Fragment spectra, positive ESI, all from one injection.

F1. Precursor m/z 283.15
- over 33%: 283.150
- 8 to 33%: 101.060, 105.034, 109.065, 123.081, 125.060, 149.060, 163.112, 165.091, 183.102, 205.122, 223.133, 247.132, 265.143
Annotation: Ion formula probably C19H21O2+. What was isolated is the M+2 isotope of that ion. Eluted at 157 s.

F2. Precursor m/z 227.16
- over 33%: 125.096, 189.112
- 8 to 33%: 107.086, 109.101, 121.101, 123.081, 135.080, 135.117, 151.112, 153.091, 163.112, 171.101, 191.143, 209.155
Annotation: No formula scored well. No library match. Eluted at 158 s.

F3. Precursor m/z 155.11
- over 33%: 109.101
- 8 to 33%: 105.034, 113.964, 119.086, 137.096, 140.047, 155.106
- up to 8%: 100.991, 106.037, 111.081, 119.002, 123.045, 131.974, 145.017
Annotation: No formula scored well. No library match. Eluted at 157 s.

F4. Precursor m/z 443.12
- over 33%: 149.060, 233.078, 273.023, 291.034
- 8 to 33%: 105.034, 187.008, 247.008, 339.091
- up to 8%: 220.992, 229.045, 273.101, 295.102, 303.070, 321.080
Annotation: No formula scored well. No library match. Eluted at 163 s.

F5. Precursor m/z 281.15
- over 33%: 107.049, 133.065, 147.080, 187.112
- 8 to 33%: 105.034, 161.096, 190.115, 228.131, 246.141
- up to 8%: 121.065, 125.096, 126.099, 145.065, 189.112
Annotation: Low-mass fragments fit 121.065 C8H9O+, 107.049 C7H7O+. No formula scored well. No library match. Eluted at 160 s.

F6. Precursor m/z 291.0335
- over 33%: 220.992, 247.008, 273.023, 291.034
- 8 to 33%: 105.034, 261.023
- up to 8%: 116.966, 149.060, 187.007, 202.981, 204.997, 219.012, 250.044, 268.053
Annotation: No formula scored well. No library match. Eluted at 157 s.

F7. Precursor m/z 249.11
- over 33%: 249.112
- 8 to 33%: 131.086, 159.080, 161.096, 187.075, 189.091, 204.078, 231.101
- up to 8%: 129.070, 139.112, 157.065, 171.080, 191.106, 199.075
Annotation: Low-mass fragments fit 139.112 C9H15O+. No formula scored well. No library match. Eluted at 159 s.

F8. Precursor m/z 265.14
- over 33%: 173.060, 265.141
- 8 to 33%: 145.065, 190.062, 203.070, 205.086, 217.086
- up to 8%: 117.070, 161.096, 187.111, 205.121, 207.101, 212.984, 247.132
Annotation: No formula scored well. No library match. Eluted at 162 s.

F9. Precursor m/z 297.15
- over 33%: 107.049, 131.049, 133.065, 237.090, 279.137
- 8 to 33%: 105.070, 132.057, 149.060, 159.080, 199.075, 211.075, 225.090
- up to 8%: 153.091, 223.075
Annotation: Low-mass fragments fit 107.049 C7H7O+, 105.070 C8H9+. No formula scored well. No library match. Eluted at 158 s.

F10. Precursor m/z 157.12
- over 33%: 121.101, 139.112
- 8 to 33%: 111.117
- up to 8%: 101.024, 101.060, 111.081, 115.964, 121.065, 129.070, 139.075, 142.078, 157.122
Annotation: Low-mass fragments fit 111.081 C7H11O+. No formula scored well. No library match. Eluted at 163 s.

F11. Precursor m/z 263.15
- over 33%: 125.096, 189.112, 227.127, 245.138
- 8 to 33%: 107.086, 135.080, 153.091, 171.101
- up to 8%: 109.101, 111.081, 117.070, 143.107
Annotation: Low-mass fragments fit 171.101 C9H15O3+, 143.107 C8H15O2+, 125.096 C8H13O+. No formula scored well. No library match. Eluted at 160 s.

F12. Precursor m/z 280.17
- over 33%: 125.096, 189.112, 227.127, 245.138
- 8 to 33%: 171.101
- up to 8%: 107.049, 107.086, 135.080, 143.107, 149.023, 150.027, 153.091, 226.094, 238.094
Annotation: Low-mass fragments fit 107.086 C8H11+. No formula scored well. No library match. Eluted at 161 s.

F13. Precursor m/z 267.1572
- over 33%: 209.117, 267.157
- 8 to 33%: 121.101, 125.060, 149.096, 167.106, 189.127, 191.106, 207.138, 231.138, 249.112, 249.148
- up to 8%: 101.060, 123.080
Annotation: Low-mass fragments fit 149.096 C10H13O+, 125.060 C7H9O2+, 123.080 C8H11O+, 101.060 C5H9O2+. No formula scored well. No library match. Eluted at 157 s.

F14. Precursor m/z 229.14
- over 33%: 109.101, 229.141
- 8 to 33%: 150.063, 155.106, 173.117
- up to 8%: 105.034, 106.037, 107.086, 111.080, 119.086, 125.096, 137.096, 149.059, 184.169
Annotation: Low-mass fragments fit 173.117 C9H17O3+, 155.106 C9H15O2+. No formula scored well. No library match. Eluted at 159 s.

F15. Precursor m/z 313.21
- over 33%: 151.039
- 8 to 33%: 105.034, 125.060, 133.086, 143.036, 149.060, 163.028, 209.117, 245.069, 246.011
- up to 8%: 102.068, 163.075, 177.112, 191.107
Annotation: Low-mass fragments fit 133.086 C6H13O3+. Often a marker: 133.086 (polyethylene glycol unit); isomers are possible. No formula scored well. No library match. Eluted at 161 s.

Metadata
The study covers: Homo sapiens, Felis catus
Mass spectrometer: qExactive
Preparation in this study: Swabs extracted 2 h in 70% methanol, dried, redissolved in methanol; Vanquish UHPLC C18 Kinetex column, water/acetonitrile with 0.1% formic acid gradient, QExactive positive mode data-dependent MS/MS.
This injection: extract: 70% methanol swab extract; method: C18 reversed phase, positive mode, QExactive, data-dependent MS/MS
Title: Fermentation Festival Samples GNPS
Repository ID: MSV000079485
